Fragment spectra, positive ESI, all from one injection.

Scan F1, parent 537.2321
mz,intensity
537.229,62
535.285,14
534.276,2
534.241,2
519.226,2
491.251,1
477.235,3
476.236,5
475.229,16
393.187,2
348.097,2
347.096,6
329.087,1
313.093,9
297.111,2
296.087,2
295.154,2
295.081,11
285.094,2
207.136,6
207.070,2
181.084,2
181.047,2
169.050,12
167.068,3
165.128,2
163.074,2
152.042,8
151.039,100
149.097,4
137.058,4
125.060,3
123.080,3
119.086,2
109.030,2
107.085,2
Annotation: C27H37O11+; most likely C27H36O11 as [M+H]+. No structure assigned. Likely class: Tannins. Estimated probability 0.71. Elutes at 267 s.
Annotated peaks: 537.229 C27H37O11+ precursor; 347.096 C14H19O10+; 313.093 C14H17O8+; 295.081 C14H15O7+; 169.050 C8H9O4+; 151.039 C8H7O3+

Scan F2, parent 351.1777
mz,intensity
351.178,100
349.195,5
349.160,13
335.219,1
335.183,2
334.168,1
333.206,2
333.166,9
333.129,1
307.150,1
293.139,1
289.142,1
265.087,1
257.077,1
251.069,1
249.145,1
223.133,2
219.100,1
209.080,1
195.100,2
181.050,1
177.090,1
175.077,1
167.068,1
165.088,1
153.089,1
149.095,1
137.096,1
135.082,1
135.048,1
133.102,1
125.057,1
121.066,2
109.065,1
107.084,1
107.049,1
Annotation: Ion formula probably C17H28NaO6+. Elutes at 256 s.

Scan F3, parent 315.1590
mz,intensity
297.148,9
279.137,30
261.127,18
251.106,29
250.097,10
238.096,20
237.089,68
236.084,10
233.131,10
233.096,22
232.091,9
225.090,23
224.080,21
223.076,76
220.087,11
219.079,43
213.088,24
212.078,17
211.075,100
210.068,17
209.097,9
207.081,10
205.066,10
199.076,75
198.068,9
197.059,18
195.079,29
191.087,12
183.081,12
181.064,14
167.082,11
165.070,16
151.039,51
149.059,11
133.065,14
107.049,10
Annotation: C19H23O4+; most likely C19H22O4 as [M+H]+. No structure assigned. Estimated probability 0.86. Elutes at 261 s.
Possible structures for C19H22O4 [M+H]+ (probability): Oc1ccc2cc1-c1cc(ccc1O)CCC(O)CC(O)CC2, p=0.35; none of these, p=0.65
Annotated peaks: 297.148 C19H21O3+; 279.137 C19H19O2+; 261.127 C19H17O+; 251.106 C17H15O2+; 237.089 C16H13O2+; 233.096 C17H13O+; 225.090 C15H13O2+; 220.087 C16H12O+•; 219.079 C16H11O+; 211.075 C14H11O2+; 210.068 C14H10O2+•; 209.097 C15H13O+; 199.076 C13H11O2+; 197.059 C13H9O2+; 195.079 C14H11O+; 183.081 C13H11O+; 181.064 C13H9O+; 165.070 C13H9+; 151.039 C8H7O3+; 149.059 C9H9O2+; 133.065 C9H9O+; 107.049 C7H7O+

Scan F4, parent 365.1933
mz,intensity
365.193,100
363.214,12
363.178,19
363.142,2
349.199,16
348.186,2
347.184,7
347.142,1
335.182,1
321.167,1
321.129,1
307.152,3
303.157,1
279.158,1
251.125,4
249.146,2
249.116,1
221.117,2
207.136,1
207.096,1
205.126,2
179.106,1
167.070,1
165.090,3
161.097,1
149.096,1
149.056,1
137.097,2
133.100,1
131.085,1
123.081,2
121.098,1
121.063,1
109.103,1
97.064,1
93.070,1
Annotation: Ion formula probably C18H30NaO6+. Elutes at 272 s.

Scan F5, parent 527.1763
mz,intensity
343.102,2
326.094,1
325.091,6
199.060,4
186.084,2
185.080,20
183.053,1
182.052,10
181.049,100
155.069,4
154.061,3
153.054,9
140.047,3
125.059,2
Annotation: [M+H]+ of C24H30O13; a weak lead is COc1cc(C(=O)OCC2OC(Oc3cc(OC)c(OC)c(OC)c3)C(O)C(O)C2O)cc(OC)c1O or something close to it. Likely class: Tannins. Estimated probability 0.53. Elutes at 257 s.
Possible structures for C24H30O13 [M+H]+ (probability): COc1cc(C(=O)OCC2OC(Oc3cc(OC)c(OC)c(OC)c3)C(O)C(O)C2O)cc(OC)c1O, p=0.12; COc1cc(OC)c(OC2OC(COC(=O)c3cc(OC)c(O)c(OC)c3)C(O)C(O)C2O)c(OC)c1 (in silico), p=0.04; none of these, p=0.84
Annotated peaks: 325.091 C15H17O8+; 185.080 C9H13O4+; 181.049 C9H9O4+; 153.054 C8H9O3+

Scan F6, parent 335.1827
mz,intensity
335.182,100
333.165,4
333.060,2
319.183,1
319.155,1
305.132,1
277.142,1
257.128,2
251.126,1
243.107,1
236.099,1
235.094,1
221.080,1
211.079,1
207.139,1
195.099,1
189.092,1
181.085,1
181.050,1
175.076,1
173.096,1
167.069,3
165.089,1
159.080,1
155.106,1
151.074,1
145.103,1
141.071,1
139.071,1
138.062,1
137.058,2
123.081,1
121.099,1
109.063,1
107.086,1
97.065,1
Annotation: Ion formula probably C17H28NaO5+. This scan alone may not settle the call. Estimated probability 0.81. Elutes at 267 s.
Possible structures for C17H28O5 [M+Na]+ (probability): Arteether, CCOC1OC2OC3(C)CCC4C(C)CCC(C1C)C24OO3, p=0.25; none of these, p=0.75
Annotated peaks: 335.182 C17H28NaO5+ precursor; 235.094 C11H16NaO4+; 221.080 C10H14NaO4+; 207.139 C13H19O2+; 195.099 C9H16NaO3+; 181.085 C10H13O3+; 181.050 C9H9O4+; 175.076 C11H11O2+; 173.096 C12H13O+; 167.069 C9H11O3+; 165.089 C8H14NaO2+; 159.080 C11H11O+; 155.106 C9H15O2+; 151.074 C9H11O2+; 141.071 C11H9+; 137.058 C6H10NaO2+; 123.081 C8H11O+; 109.063 C5H10NaO+; 107.086 C8H11+; 97.065 C6H9O+

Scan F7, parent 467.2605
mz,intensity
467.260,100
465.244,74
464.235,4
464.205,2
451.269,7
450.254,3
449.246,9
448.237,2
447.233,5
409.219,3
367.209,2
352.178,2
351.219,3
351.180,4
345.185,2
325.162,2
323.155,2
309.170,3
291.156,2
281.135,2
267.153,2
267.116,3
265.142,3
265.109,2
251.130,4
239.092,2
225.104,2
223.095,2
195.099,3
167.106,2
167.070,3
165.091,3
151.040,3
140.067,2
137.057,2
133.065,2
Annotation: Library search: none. No formula scored well. Elutes at 269 s.

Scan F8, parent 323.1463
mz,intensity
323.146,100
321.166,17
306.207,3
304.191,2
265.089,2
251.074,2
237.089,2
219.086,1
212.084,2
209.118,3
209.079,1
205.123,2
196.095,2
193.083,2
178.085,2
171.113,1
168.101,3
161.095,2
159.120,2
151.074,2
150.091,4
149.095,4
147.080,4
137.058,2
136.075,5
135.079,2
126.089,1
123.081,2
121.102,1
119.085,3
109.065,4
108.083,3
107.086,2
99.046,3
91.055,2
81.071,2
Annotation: Ion formula probably C15H24NaO6+. This ion alone may not settle the call. Elutes at 271 s.

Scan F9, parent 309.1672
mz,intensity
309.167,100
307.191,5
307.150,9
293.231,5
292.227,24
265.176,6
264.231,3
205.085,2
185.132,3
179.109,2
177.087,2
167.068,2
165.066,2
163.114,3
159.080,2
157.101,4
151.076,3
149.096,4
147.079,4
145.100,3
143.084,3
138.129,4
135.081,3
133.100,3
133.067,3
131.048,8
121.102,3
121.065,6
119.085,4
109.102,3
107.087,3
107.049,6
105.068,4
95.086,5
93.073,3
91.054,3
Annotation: Ion formula probably C21H23O2+. The selected precursor is its M+2 isotope peak. Elutes at 277 s.

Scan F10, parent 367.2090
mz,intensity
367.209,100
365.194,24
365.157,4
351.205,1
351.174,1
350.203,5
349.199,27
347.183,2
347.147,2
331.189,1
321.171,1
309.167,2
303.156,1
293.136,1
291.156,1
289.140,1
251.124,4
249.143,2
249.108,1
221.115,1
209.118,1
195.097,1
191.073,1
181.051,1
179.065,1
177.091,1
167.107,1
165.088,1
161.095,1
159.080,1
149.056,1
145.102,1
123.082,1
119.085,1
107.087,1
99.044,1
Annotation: Ion formula probably C18H32NaO6+. Elutes at 260 s.

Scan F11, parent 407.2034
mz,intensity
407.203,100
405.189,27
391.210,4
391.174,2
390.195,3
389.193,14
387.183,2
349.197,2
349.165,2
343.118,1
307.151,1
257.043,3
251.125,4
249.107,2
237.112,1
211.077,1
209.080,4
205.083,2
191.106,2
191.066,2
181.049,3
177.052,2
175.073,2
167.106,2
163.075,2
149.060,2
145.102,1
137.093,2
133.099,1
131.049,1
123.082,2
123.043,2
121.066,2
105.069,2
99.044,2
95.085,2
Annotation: Ion formula probably C20H32NaO7+. This scan alone may not settle the call. Elutes at 268 s.

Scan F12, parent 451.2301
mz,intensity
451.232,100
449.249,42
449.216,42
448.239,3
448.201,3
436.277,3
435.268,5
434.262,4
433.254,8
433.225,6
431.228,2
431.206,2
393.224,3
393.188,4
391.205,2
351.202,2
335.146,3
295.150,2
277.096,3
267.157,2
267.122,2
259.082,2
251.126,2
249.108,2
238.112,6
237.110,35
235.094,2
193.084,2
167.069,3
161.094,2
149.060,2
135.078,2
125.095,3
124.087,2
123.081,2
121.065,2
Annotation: Ion formula probably C22H36NaO8+. Elutes at 275 s.

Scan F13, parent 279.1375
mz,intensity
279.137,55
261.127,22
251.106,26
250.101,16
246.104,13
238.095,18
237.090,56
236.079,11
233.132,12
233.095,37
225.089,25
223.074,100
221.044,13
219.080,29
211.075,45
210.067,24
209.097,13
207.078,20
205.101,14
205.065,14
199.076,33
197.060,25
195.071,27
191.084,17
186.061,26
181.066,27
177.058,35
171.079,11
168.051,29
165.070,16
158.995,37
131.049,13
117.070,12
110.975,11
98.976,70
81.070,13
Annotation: C19H19O2+; most likely C19H18O2 as [M+H]+. No structure assigned. Estimated probability 0.78. Elutes at 261 s.
Annotated peaks: 279.137 C19H19O2+ precursor; 261.127 C19H17O+; 251.106 C17H15O2+; 246.104 C18H14O+•; 237.090 C16H13O2+; 233.132 C18H17+; 233.095 C17H13O+; 223.074 C15H11O2+; 219.080 C16H11O+; 211.075 C14H11O2+; 210.067 C14H10O2+•; 209.097 C15H13O+; 205.101 C16H13+; 205.065 C15H9O+; 199.076 C13H11O2+; 197.060 C13H9O2+; 191.084 C15H11+; 181.066 C13H9O+; 165.070 C13H9+; 131.049 C9H7O+; 117.070 C9H9+; 81.070 C6H9+

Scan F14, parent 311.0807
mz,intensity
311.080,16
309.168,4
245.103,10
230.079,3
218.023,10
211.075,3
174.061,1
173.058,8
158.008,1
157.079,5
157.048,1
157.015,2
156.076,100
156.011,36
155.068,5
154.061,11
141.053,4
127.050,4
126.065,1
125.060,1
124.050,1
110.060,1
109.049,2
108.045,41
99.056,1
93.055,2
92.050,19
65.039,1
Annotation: [M+H]+ of C12H14N4O4S, probably Sulfadimethoxine, COc1cc(NS(=O)(=O)c2ccc(N)cc2)nc(OC)n1. Likely class: Benzene and substituted derivatives. Estimated probability 0.79. Elutes at 268 s.
Possible structures for C12H14N4O4S [M+H]+ (probability): Sulfadimethoxine, COc1cc(NS(=O)(=O)c2ccc(N)cc2)nc(OC)n1, p=0.79; sulphamoprine, COc1cc(OC)nc(NS(=O)(=O)c2ccc(N)cc2)n1, p=0.09; Sulfadoxine, COc1ncnc(NS(=O)(=O)c2ccc(N)cc2)c1OC, p=0.05; none of these, p=0.07
Annotated peaks: 311.080 C12H15N4O4S+ precursor; 245.103 C12H13N4O2+; 218.023 C6H8N3O4S+; 156.076 C6H10N3O2+; 156.011 C6H6NO2S+; 154.061 C6H8N3O2+; 127.050 C5H7N2O2+; 108.045 C6H6NO+; 92.050 C6H6N+

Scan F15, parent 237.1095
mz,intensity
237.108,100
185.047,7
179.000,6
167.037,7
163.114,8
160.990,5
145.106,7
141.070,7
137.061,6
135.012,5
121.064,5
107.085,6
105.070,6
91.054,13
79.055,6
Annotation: Composition C11H18NaO4+; not identified further. This ion alone may not settle the call. Elutes at 273 s.

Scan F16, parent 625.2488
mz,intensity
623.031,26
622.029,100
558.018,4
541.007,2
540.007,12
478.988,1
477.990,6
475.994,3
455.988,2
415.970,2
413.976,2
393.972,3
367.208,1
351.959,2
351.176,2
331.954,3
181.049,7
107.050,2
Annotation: Ion formula probably C30H41O14+. This scan alone may not settle the call. Some main peaks are unassigned, so the spectrum may be mixed. Elutes at 263 s.

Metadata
Organism: Homo sapiens
Instrument: maXis
Study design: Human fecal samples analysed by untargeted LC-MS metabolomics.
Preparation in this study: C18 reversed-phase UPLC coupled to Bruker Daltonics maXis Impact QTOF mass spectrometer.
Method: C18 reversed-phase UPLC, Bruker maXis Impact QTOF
Material: feces
Study: ONR - Human- QTOF
